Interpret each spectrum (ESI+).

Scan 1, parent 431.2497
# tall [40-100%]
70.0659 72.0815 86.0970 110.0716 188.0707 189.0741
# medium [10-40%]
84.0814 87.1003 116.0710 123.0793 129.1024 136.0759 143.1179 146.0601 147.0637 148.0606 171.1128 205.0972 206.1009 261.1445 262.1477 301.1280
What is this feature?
Ion C19H35N4O7+, likely [M+H]+ of C19H34N4O7; structure open. This scan alone may not settle the call. Confidence 0.85. Retention time: 454 s.
Peak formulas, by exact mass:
70.0659: C4H8N+
72.0815: C4H10N+
84.0814: C5H10N+
86.0970: C5H12N+
110.0716: C5H8N3+
116.0710: C5H10NO2+
123.0793: C6H9N3+•
129.1024: C6H13N2O+
136.0759: C8H10NO+
143.1179: C7H15N2O+
146.0601: C9H8NO+
148.0606: C5H10NO4+
171.1128: C8H15N2O2+
188.0707: C11H10NO2+
205.0972: C11H13N2O2+
261.1445: C11H21N2O5+
301.1280: C14H21O7+

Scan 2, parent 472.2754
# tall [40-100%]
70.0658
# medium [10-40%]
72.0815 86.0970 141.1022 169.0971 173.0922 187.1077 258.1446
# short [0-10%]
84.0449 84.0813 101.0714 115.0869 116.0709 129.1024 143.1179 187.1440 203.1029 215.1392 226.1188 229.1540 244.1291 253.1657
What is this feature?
Ion C21H38N5O7+, likely [M+H]+ of C21H37N5O7; structure open. This scan alone may not settle the call. Confidence 0.81. Retention time: 455 s.
Peak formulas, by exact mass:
70.0658: C4H8N+
72.0815: C4H10N+
84.0449: C4H6NO+
84.0813: C5H10N+
86.0970: C5H12N+
101.0714: C4H9N2O+
115.0869: C5H11N2O+
116.0709: C5H10NO2+
129.1024: C6H13N2O+
141.1022: C7H13N2O+
143.1179: C7H15N2O+
169.0971: C8H13N2O2+
173.0922: C7H13N2O3+
187.1077: C8H15N2O3+
187.1440: C9H19N2O2+
203.1029: C8H15N2O4+
215.1392: C10H19N2O3+
226.1188: C10H16N3O3+
244.1291: C10H18N3O4+
258.1446: C11H20N3O4+

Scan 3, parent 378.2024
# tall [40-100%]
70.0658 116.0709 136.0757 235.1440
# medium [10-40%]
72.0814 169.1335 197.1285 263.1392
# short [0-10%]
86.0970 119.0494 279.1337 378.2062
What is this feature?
Tentatively Tyr-Val-Pro, CC(C)C(NC(=O)C(N)Cc1ccc(O)cc1)C(=O)N1CCCC1C(=O)O or a related isomer (C19H27N3O5, [M+H]+). Class: Carboxylic acids and derivatives. Confidence 0.52. Retention time: 456 s.
Candidates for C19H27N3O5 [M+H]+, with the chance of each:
0.27 Val-Tyr-Pro, CC(C)C(N)C(=O)NC(Cc1ccc(O)cc1)C(=O)N1CCCC1C(=O)O
0.20 Tyr-Val-Pro, CC(C)C(NC(=O)C(N)Cc1ccc(O)cc1)C(=O)N1CCCC1C(=O)O
0.53 none of these
Peak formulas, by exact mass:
70.0658: C4H8N+
72.0814: C4H10N+
86.0970: C5H12N+
116.0709: C5H10NO2+
119.0494: C8H7O+
136.0757: C8H10NO+
169.1335: C9H17N2O+
197.1285: C10H17N2O2+
235.1440: C13H19N2O2+
263.1392: C14H19N2O3+
279.1337: C14H19N2O4+
378.2062: C19H28N3O5+ precursor

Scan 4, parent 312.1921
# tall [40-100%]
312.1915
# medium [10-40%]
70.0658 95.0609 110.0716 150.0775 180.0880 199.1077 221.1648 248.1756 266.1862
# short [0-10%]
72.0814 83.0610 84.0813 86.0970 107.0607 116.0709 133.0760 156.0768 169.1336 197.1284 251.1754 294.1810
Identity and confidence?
Ion C15H26N3O4+, likely [M+H]+ of C15H25N3O4; structure open. This scan alone may not settle the call. Confidence 0.79. Retention time: 456 s.
Candidates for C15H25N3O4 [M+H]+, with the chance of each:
0.13 Val-pro-pro, CC(C)C(N)C(=O)N1CCCC1C(=O)N1CCCC1C(=O)O
0.10 Pro-Val-Pro, CC(C)C(NC(=O)C1CCCN1)C(=O)N1CCCC1C(=O)O
0.77 none of these
Peak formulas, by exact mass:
70.0658: C4H8N+
72.0814: C4H10N+
83.0610: C4H7N2+
84.0813: C5H10N+
86.0970: C5H12N+
95.0609: C5H7N2+
107.0607: C6H7N2+
110.0716: C5H8N3+
116.0709: C5H10NO2+
133.0760: C8H9N2+
156.0768: C6H10N3O2+
169.1336: C9H17N2O+
197.1284: C10H17N2O2+
199.1077: C9H15N2O3+
221.1648: C13H21N2O+
248.1756: C14H22N3O+
251.1754: C14H23N2O2+
266.1862: C14H24N3O2+
294.1810: C15H24N3O3+
312.1915: C15H26N3O4+ precursor

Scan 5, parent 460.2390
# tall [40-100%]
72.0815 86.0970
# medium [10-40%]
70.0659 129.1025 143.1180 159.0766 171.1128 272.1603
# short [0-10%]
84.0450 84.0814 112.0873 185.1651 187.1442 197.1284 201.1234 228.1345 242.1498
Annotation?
Ion C19H34N5O8+, likely [M+H]+ of C19H33N5O8; structure open. This scan alone may not settle the call. Confidence 0.78. Retention time: 458 s.
Peak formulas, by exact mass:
70.0659: C4H8N+
72.0815: C4H10N+
84.0450: C4H6NO+
84.0814: C5H10N+
86.0970: C5H12N+
112.0873: C5H10N3+
129.1025: C6H13N2O+
143.1180: C7H15N2O+
159.0766: C6H11N2O3+
171.1128: C8H15N2O2+
185.1651: C10H21N2O+
187.1442: C9H19N2O2+
197.1284: C10H17N2O2+
201.1234: C9H17N2O3+
228.1345: C10H18N3O3+
242.1498: C11H20N3O3+
272.1603: C12H22N3O4+

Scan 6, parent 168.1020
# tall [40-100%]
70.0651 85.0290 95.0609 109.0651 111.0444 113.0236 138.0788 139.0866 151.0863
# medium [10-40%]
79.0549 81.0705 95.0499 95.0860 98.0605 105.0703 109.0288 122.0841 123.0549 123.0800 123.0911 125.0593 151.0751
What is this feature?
Ion C9H14NO2+, likely [M+H]+ of C9H13NO2; structure open. Confidence 0.86. Retention time: 458 s.
Candidates, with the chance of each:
0.24 Azaspirodecanedione, O=C1CC2(CCCC2)CC(=O)N1 as [M+H]+
0.09 Phenethyl formate, O=COCCc1ccccc1 as [M+NH4]+
0.06 2,5-Dihydrophenylalanine, NC(CC1=CCC=CC1)C(=O)O as [M+H]+
0.61 none of these
Peak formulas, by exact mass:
70.0651: C4H8N+
79.0549: C6H7+
81.0705: C6H9+
85.0290: C4H5O2+
95.0499: C6H7O+
95.0860: C7H11+
98.0605: C5H8NO+
105.0703: C8H9+
109.0288: C6H5O2+
109.0651: C7H9O+
111.0444: C6H7O2+
123.0800: C8H11O+
125.0593: C7H9O2+
151.0751: C9H11O2+

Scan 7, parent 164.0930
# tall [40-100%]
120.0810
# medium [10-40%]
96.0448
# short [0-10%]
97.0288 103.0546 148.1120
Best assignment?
Fragments with one fitting formula: 120.0810 C8H10N+, 103.0546 C8H7+, 96.0448 C5H6NO+. Commonly read as 120.0810 (phenylalanine immonium), though other structures fit. No formula scored well. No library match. Retention time: 459 s.

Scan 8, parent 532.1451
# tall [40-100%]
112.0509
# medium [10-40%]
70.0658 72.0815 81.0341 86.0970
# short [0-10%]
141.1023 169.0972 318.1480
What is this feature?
Fragments with one fitting formula: 169.0972 C8H13N2O2+, 112.0509 C4H6N3O+, 86.0970 C5H12N+, 81.0341 C5H5O+, 72.0815 C4H10N+, 70.0658 C4H8N+. Commonly read as 70.0658 (proline immonium), though other structures fit. No formula scored well. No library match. Retention time: 460 s.

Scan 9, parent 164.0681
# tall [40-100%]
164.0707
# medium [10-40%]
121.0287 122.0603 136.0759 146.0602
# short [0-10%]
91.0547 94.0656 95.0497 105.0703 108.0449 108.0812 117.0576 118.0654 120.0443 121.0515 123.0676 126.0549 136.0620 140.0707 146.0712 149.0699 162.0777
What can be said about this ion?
Ion C9H10NO2+, likely [M+H]+ of C9H9NO2; structure open. Confidence 0.77. Retention time: 462 s.
Peak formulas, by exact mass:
91.0547: C7H7+
94.0656: C6H8N+
95.0497: C6H7O+
105.0703: C8H9+
108.0449: C6H6NO+
108.0812: C7H10N+
118.0654: C8H8N+
120.0443: C7H6NO+
121.0287: C7H5O2+
122.0603: C7H8NO+
126.0549: C6H8NO2+
136.0759: C8H10NO+
146.0602: C9H8NO+
164.0707: C9H10NO2+ precursor

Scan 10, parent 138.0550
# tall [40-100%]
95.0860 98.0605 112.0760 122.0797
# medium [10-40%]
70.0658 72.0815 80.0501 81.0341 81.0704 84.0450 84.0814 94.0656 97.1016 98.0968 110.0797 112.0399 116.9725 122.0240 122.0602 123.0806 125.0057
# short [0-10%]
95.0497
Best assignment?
Composition C7H8NO2+; not identified further. Possibly formed in the source. Some main peaks are unassigned, so the spectrum may be mixed. Retention time: 462 s.

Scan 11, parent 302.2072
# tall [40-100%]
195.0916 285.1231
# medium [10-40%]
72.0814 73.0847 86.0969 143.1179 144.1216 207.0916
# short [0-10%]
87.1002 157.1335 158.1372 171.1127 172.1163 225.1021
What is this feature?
Ion C14H28N3O4+, likely [M+H]+ of C14H27N3O4; structure open. Some main peaks are unassigned, so the spectrum may be mixed. Retention time: 464 s.

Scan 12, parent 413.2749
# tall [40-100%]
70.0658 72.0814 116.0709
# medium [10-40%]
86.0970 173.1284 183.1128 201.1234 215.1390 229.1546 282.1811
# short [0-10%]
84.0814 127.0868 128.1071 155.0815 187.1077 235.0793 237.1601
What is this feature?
Best ion formula, uncertain: C20H37N4O5+. This scan alone may not settle the call. Confidence 0.57. Retention time: 464 s.
Peak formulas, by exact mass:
70.0658: C4H8N+
72.0814: C4H10N+
84.0814: C5H10N+
86.0970: C5H12N+
116.0709: C5H10NO2+
127.0868: C6H11N2O+
128.1071: C7H14NO+
155.0815: C7H11N2O2+
173.1284: C8H17N2O2+
183.1128: C9H15N2O2+
187.1077: C8H15N2O3+
201.1234: C9H17N2O3+
215.1390: C10H19N2O3+
229.1546: C11H21N2O3+
237.1601: C13H21N2O2+
282.1811: C14H24N3O3+

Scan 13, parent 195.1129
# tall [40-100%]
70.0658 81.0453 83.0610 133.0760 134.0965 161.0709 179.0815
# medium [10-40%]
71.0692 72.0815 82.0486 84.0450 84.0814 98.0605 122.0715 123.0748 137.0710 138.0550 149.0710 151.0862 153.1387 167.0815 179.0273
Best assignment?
Best ion formula, uncertain: C10H15N2O2+. Confidence 0.81. Retention time: 464 s.
Peak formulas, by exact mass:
70.0658: C4H8N+
72.0815: C4H10N+
81.0453: C4H5N2+
83.0610: C4H7N2+
84.0450: C4H6NO+
84.0814: C5H10N+
98.0605: C5H8NO+
133.0760: C8H9N2+
134.0965: C9H12N+
137.0710: C7H9N2O+
138.0550: C7H8NO2+
149.0710: C8H9N2O+
151.0862: C8H11N2O+
161.0709: C9H9N2O+
167.0815: C8H11N2O2+
179.0815: C9H11N2O2+

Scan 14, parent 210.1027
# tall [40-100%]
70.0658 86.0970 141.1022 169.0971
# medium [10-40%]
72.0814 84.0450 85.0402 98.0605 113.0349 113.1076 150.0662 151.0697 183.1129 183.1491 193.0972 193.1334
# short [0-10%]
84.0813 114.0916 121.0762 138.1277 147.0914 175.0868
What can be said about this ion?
Fragments with one fitting formula: 86.0970 C5H12N+, 84.0813 C5H10N+, 72.0814 C4H10N+, 70.0658 C4H8N+. Commonly read as 86.0970 (leucine or isoleucine immonium), 70.0658 (proline immonium), though other structures fit. No formula scored well. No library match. Retention time: 465 s.

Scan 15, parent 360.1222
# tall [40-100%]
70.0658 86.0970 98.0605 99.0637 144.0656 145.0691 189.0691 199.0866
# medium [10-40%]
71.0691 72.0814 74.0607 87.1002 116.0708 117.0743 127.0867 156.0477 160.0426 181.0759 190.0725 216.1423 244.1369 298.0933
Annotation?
Tentatively Isopenicillin N, CC1(C)SC2C(NC(=O)CCCC(N)C(=O)O)C(=O)N2C1C(=O)O or a related isomer (C14H21N3O6S, [M+H]+). Confidence 0.52. Retention time: 466 s.
Candidates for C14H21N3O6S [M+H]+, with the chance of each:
0.42 Isopenicillin N, CC1(C)SC2C(NC(=O)CCCC(N)C(=O)O)C(=O)N2C1C(=O)O
0.58 none of these
Peak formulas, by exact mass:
70.0658: C4H8N+
72.0814: C4H10N+
74.0607: C3H8NO+
86.0970: C5H12N+
98.0605: C5H8NO+
116.0708: C5H10NO2+
127.0867: C6H11N2O+
144.0656: C6H10NO3+
145.0691: C7H13OS+
156.0477: C7H10NOS+
160.0426: C6H10NO2S+
181.0759: C12H9N2+
189.0691: C7H13N2O2S+
199.0866: C12H11N2O+
216.1423: C11H22NOS+
244.1369: C12H22NO2S+

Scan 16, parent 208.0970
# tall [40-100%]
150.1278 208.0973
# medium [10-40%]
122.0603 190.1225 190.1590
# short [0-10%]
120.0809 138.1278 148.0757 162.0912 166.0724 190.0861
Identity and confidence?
Ion C11H14NO3+, likely [M+H]+ of C11H13NO3; structure open. Retention time: 467 s.

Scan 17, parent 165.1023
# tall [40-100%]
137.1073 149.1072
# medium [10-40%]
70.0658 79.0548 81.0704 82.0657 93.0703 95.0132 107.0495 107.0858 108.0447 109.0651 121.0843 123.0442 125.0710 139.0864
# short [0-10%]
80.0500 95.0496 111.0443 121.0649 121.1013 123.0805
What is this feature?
Ion C9H13N2O+, likely [M+H]+ of C9H12N2O; structure open. Confidence 0.81. Retention time: 468 s.
Peak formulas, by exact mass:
70.0658: C4H8N+
79.0548: C6H7+
80.0500: C5H6N+
81.0704: C6H9+
82.0657: C5H8N+
93.0703: C7H9+
95.0496: C6H7O+
107.0495: C7H7O+
107.0858: C8H11+
108.0447: C6H6NO+
109.0651: C7H9O+
121.0649: C8H9O+
123.0805: C8H11O+
125.0710: C6H9N2O+
137.1073: C8H13N2+
139.0864: C7H11N2O+

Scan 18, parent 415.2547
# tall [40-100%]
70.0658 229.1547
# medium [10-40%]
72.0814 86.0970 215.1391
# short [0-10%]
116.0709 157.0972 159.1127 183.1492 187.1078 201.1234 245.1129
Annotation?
Tentatively CCC(C)C(NC(=O)C1CCCN1C(=O)C(NC(=O)C(N)CO)C(C)C)C(=O)O or a related isomer (C19H34N4O6, [M+H]+). Confidence 0.52. Retention time: 468 s.
Candidates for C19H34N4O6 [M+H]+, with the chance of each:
0.18 CCC(C)C(NC(=O)C1CCCN1C(=O)C(NC(=O)C(N)CO)C(C)C)C(=O)O
0.04 CCC(C)C(NC(=O)C1CCCN1C(=O)C(CO)NC(=O)C(N)C(C)C)C(=O)O (in silico)
0.78 none of these
Peak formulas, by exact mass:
70.0658: C4H8N+
72.0814: C4H10N+
86.0970: C5H12N+
116.0709: C5H10NO2+
157.0972: C7H13N2O2+
159.1127: C7H15N2O2+
183.1492: C10H19N2O+
187.1078: C8H15N2O3+
201.1234: C9H17N2O3+
215.1391: C10H19N2O3+
229.1547: C11H21N2O3+
245.1129: C10H17N2O5+

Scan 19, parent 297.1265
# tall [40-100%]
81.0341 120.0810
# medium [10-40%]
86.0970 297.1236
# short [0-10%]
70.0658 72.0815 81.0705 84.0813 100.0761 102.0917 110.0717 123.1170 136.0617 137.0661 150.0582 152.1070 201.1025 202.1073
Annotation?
Ion C14H21N2O3S+, likely [M+H]+ of C14H20N2O3S; structure open. This scan alone may not settle the call. Confidence 0.76. Retention time: 469 s.
Candidates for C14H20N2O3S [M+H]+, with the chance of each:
0.13 H-Phe-Met-OH, CSCCC(NC(=O)C(N)Cc1ccccc1)C(=O)O
0.87 none of these
Peak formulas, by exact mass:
70.0658: C4H8N+
72.0815: C4H10N+
81.0341: C5H5O+
81.0705: C6H9+
84.0813: C5H10N+
86.0970: C5H12N+
100.0761: C5H10NO+
102.0917: C5H12NO+
120.0810: C8H10N+
123.1170: C9H15+
150.0582: C5H12NO2S+
152.1070: C9H14NO+
201.1025: C12H13N2O+

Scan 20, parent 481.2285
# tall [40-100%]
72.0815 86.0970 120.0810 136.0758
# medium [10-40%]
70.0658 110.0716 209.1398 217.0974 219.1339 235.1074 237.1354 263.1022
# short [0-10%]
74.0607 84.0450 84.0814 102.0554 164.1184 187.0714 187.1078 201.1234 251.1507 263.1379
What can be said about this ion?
Ion C22H33N4O8+, likely [M+H]+ of C22H32N4O8; structure open. Class: Polypeptides. This scan alone may not settle the call. Confidence 0.85. Retention time: 470 s.
Candidates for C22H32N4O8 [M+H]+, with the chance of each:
0.10 CC(C)CC(N)C(=O)NCC(=O)NC(CCC(=O)O)C(=O)NC(Cc1ccc(O)cc1)C(=O)O (in silico)
0.03 CCC(C)C(N)C(=O)NCC(=O)NC(CCC(=O)O)C(=O)NC(Cc1ccc(O)cc1)C(=O)O (in silico)
0.87 none of these
Peak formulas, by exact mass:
70.0658: C4H8N+
72.0815: C4H10N+
74.0607: C3H8NO+
84.0450: C4H6NO+
84.0814: C5H10N+
86.0970: C5H12N+
102.0554: C4H8NO2+
110.0716: C5H8N3+
120.0810: C8H10N+
136.0758: C8H10NO+
164.1184: C9H14N3+
187.0714: C7H11N2O4+
187.1078: C8H15N2O3+
201.1234: C9H17N2O3+
209.1398: C10H17N4O+
217.0974: C12H13N2O2+
219.1339: C9H19N2O4+
235.1074: C12H15N2O3+
237.1354: C11H17N4O2+
251.1507: C12H19N4O2+
263.1022: C13H15N2O4+

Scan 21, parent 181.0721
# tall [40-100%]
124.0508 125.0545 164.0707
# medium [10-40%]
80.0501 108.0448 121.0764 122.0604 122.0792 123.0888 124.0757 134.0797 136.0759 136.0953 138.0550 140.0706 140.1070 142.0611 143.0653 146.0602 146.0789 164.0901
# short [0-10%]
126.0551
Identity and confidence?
Best ion formula, uncertain: C7H9N4O2+. This scan alone may not settle the call. Retention time: 471 s.

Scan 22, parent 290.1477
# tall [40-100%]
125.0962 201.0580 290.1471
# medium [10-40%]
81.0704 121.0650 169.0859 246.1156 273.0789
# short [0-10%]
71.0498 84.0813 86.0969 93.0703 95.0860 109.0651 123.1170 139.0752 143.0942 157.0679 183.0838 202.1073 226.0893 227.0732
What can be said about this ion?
Ion C13H21N3NaO3+, likely [M+Na]+ of C13H21N3O3; structure open. This ion alone may not settle the call. Confidence 0.81. Retention time: 472 s.
Peak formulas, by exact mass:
71.0498: C4H7O+
81.0704: C6H9+
84.0813: C5H10N+
86.0969: C5H12N+
93.0703: C7H9+
95.0860: C7H11+
109.0651: C7H9O+
121.0650: C8H9O+
123.1170: C9H15+
125.0962: C8H13O+
139.0752: C8H11O2+
169.0859: C9H13O3+
202.1073: C10H15N2NaO+•
290.1471: C13H21N3NaO3+ precursor

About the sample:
Organism or sample type: Streptomyces scabies
Acquired on: Q Exactive
Sample: medium: MYM; genotype: knockout; extract: methanol
Dataset: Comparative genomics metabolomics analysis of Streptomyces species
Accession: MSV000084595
